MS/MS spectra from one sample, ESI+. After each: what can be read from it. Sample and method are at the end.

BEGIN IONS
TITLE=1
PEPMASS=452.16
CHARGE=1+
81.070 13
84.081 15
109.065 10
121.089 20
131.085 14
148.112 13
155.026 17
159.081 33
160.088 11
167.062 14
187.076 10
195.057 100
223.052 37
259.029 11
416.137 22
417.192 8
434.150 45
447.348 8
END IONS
Fragments with one fitting formula: 148.112 C10H14N+, 131.085 C10H11+, 109.065 C7H9O+, 84.081 C5H10N+, 81.070 C6H9+. Retention 6.7 min.

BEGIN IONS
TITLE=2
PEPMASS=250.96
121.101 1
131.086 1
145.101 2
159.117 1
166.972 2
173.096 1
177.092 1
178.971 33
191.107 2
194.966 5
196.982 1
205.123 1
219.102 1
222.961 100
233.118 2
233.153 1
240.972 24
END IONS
Reads as inorganic or metal-containing ion. (p = 0.80). Retention 6.4 min.

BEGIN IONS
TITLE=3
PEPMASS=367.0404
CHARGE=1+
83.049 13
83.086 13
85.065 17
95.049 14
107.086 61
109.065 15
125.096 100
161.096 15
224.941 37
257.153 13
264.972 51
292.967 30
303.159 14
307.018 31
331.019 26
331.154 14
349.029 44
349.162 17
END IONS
Fragments with one fitting formula: 125.096 C8H13O+, 109.065 C7H9O+, 107.086 C8H11+, 95.049 C6H7O+, 85.065 C5H9O+, 83.086 C6H11+, 83.049 C5H7O+. Retention 6.6 min.

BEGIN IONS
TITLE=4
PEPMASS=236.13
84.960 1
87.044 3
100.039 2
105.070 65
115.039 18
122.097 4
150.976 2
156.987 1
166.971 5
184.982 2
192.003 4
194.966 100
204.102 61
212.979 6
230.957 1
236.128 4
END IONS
Fragments with one fitting formula: 115.039 C5H7O3+, 105.070 C8H9+. Retention 6.2 min.

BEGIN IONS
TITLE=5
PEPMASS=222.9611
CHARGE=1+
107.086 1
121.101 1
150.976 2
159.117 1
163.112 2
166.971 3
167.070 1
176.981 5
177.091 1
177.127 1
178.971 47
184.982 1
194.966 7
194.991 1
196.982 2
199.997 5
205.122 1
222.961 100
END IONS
Reads as inorganic or metal-containing ion. (p = 0.80). Retention 6.8 min.

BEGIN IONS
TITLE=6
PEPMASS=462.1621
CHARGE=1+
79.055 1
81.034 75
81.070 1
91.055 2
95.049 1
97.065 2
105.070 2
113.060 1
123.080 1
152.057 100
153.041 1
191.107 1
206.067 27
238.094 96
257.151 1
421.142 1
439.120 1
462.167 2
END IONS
Fragments with one fitting formula: 81.034 C5H5O+. Retention 6.3 min.

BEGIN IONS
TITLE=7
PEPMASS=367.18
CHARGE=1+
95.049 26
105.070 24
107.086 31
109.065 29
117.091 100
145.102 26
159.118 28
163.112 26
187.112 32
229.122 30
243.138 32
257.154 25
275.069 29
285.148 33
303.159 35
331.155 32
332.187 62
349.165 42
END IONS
Fragments with one fitting formula: 163.112 C11H15O+, 159.118 C12H15+, 145.102 C11H13+, 117.091 C6H13O2+, 109.065 C7H9O+, 107.086 C8H11+, 105.070 C8H9+, 95.049 C6H7O+. Retention 6.2 min.

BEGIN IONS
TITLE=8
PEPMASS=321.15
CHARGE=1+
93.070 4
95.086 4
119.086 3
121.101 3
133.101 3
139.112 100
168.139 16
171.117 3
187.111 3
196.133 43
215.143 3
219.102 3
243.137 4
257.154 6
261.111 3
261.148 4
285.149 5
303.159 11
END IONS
Fragments with one fitting formula: 168.139 C10H18NO+, 139.112 C9H15O+. Retention 6.2 min.

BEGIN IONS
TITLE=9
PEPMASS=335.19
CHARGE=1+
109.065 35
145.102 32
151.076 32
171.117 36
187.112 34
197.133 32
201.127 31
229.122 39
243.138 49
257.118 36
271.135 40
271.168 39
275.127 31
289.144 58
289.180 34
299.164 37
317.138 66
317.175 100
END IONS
Probably not a sample metabolite as such: calcium adduct ion, CaC18H31O3+. (p = 0.65). Retention 6.5 min.

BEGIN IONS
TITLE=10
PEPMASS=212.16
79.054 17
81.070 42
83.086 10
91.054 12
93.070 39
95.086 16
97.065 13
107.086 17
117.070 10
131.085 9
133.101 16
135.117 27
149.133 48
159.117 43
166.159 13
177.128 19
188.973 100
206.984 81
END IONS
Unknown. Retention 6.6 min.

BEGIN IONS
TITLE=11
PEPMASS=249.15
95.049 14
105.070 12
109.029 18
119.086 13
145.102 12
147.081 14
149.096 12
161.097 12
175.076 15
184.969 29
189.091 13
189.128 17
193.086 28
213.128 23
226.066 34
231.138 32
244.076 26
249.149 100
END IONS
Fragments with one fitting formula: 149.096 C10H13O+, 145.102 C11H13+, 119.086 C9H11+, 109.029 C6H5O2+, 105.070 C8H9+, 95.049 C6H7O+. Retention 6.6 min.

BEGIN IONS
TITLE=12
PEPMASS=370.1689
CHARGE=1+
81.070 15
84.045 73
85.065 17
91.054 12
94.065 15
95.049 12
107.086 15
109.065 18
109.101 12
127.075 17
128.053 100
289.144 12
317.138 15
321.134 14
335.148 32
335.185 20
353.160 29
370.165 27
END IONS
Fragments with one fitting formula: 127.075 C7H11O2+, 109.101 C8H13+, 109.065 C7H9O+, 107.086 C8H11+, 95.049 C6H7O+, 94.065 C6H8N+, 91.054 C7H7+, 85.065 C5H9O+, 84.045 C4H6NO+, 81.070 C6H9+. Retention 6.3 min.

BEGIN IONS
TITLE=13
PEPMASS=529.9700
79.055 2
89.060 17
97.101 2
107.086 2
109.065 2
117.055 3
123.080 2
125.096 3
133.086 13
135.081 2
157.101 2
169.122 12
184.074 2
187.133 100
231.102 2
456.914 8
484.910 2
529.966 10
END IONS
Fragments with one fitting formula: 169.122 C10H17O2+, 89.060 C4H9O2+. Retention 6.2 min.

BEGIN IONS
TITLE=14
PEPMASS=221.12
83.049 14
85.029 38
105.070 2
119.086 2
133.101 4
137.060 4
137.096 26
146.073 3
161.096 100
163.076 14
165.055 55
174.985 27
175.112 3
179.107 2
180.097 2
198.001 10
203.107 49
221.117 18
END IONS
Not annotated. Retention 6.6 min.

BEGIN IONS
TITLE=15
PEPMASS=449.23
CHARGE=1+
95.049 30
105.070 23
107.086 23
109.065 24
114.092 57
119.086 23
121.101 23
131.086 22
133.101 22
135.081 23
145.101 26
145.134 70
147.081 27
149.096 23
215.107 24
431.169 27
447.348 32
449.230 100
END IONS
Fragments with one fitting formula: 149.096 C10H13O+, 145.134 C7H17N2O+, 145.101 C11H13+, 135.081 C9H11O+, 133.101 C10H13+, 131.086 C10H11+, 121.101 C9H13+, 119.086 C9H11+, 114.092 C6H12NO+, 109.065 C7H9O+, 107.086 C8H11+, 105.070 C8H9+, 95.049 C6H7O+. Retention 6.2 min.

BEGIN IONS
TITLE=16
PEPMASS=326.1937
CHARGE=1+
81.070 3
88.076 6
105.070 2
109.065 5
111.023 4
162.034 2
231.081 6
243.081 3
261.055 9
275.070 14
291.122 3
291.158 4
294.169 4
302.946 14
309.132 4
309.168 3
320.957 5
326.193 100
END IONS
Fragments with one fitting formula: 109.065 C7H9O+, 105.070 C8H9+, 88.076 C4H10NO+, 81.070 C6H9+. Retention 6.3 min.

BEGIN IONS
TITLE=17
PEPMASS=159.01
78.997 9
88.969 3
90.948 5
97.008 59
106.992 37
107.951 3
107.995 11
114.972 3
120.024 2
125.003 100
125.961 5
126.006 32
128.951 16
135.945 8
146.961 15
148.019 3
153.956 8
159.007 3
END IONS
Probably not a sample metabolite as such: calcium adduct ion, CaC6H5N3+. (p = 0.62). Retention 6.2 min.

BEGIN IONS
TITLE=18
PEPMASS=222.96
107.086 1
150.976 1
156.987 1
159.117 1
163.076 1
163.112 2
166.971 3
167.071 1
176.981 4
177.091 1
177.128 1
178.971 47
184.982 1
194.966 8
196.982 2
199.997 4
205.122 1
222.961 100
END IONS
Reads as inorganic or metal-containing ion. (p = 0.80). Retention 6.2 min.

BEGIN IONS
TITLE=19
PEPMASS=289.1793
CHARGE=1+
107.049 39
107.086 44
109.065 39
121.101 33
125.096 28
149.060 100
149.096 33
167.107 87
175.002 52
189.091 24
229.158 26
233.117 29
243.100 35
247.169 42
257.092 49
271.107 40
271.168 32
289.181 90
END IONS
Fragments with one fitting formula: 149.096 C10H13O+, 125.096 C8H13O+, 121.101 C9H13+, 109.065 C7H9O+, 107.086 C8H11+, 107.049 C7H7O+. Retention 6.2 min.

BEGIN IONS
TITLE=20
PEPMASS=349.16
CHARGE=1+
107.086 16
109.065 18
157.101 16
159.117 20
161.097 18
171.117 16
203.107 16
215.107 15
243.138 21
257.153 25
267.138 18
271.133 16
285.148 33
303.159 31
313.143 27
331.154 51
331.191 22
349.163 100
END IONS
Fragments with one fitting formula: 171.117 C13H15+, 159.117 C12H15+, 157.101 C12H13+, 109.065 C7H9O+, 107.086 C8H11+. Retention 6.2 min.

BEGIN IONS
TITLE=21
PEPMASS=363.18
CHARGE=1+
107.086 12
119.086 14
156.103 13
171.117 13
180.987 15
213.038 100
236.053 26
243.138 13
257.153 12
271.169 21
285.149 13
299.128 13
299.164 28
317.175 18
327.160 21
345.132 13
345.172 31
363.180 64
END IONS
Fragments with one fitting formula: 171.117 C13H15+, 119.086 C9H11+, 107.086 C8H11+. Retention 6.3 min.

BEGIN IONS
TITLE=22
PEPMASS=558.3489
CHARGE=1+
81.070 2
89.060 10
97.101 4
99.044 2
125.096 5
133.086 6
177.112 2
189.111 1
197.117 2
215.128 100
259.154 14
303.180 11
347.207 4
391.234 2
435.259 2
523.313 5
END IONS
Fragments with one fitting formula: 133.086 C6H13O3+, 89.060 C4H9O2+. Retention 6.7 min.

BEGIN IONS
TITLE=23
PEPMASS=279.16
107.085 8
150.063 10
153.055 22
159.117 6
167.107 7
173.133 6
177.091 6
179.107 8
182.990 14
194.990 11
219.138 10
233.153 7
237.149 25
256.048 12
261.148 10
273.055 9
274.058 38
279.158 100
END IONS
Probably not a sample metabolite as such: calcium adduct ion, CaC11H26N3ONa+. (p = 0.51). Retention 6.7 min.

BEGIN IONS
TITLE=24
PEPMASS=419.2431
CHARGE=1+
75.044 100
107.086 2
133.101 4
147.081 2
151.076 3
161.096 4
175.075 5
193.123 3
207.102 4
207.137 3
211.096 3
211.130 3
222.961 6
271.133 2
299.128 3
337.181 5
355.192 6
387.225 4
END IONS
Fragments with one fitting formula: 75.044 C3H7O2+. Retention 6.3 min.

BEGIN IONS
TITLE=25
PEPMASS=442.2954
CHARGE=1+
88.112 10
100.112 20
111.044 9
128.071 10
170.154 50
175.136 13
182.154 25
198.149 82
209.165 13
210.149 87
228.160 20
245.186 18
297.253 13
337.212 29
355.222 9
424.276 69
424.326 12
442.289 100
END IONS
Fragments with one fitting formula: 170.154 C10H20NO+, 128.071 C6H10NO2+, 111.044 C6H7O2+, 100.112 C6H14N+, 88.112 C5H14N+. Retention 6.3 min.

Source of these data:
Source given for the study: Pseudonitzschia
MS platform: Q-Exactive
Sample metadata: material: coastal seawater dissolved organic matter; setting: coastal seawater site; extract: unfiltered
Study: Pseudonitzschia Metabolomes
Keywords: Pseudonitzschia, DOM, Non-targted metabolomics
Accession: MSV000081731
